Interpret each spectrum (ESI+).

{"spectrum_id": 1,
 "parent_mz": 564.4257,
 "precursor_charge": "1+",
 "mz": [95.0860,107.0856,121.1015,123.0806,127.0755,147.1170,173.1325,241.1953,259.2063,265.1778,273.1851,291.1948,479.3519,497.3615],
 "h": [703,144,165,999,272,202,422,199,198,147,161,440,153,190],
 "label": ["C7H11+","C8H11+","","","C7H11O2+","C11H15+","C13H17+","C18H25+","C18H27O+","","C18H25O2+","C18H27O3+","C32H47O3+","C32H49O4+"]}
Interpretation: Tentatively C=CC=CC(C)C1OC(=O)C=CC=CC(C)C(O)CC(OC)C=CC(C)C(O)C(C)CC(C)CCC(O)C1C or a related isomer (C33H54O6, [M+NH4]+). Estimated probability 0.50. Observed at 694 s.
Possible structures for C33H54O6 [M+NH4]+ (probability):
C=CC=CC(C)C1OC(=O)C=CC=CC(C)C(O)CC(OC)C=CC(C)C(O)C(C)CC(C)CCC(O)C1C, p=0.12
25-O-methyl-FD-892, COC(C)C(C)C(O)C(C)C(O)CC=CCC(C)C1CC=CCCC=CC(O)C(C)C=C(C)C=C(C)C(=O)O1, p=0.04
something else, p=0.84

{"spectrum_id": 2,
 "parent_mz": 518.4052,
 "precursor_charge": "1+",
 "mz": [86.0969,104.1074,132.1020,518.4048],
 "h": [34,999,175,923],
 "label": ["","C5H14NO+","C6H14NO2+","precursor"]}
Interpretation: Tentatively LDGCC 18:0, CCCCCCCCCCCCCCCCCC(=O)OCC(O)COC(OCC[N+](C)(C)C)C(=O)[O-] or a related isomer (C28H55NO7, [M+H]+). Estimated probability 0.61. Observed at 694 s.
Possible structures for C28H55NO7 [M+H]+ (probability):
LDGCC 18:0, CCCCCCCCCCCCCCCCCC(=O)OCC(O)COC(OCC[N+](C)(C)C)C(=O)[O-], p=0.61
something else, p=0.39

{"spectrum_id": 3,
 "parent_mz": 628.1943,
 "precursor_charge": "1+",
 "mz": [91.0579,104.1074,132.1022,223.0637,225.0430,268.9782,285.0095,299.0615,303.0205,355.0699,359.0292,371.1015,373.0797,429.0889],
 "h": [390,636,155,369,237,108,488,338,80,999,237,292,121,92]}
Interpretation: Likely siloxane background ion. Estimated probability 0.95. Observed at 694 s.

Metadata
Source given for the study: environmental samples
MS platform: Q Exactive
Sample: material: seawater dissolved organic matter; extract: PPL solid-phase extraction; setting: sea foam
Project: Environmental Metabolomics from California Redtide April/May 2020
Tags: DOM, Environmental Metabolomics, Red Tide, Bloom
